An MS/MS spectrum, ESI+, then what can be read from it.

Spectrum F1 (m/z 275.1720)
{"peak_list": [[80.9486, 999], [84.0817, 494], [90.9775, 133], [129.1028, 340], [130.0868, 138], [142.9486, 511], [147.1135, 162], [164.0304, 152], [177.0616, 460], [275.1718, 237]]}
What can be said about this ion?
Ion formula probably C11H23N4O4+. Another ion of the same compound would help confirm this. Observed at 37 s.

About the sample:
Source: Bifidobacterium longum
Acquired on: Q Exactive
Preparation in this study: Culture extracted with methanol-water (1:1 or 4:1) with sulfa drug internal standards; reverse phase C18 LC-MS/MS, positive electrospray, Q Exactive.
Extract: methanol-water 1:1
Strain: ATCC 15697
Treatment: chemical mixture added
Time: 6 h
Method: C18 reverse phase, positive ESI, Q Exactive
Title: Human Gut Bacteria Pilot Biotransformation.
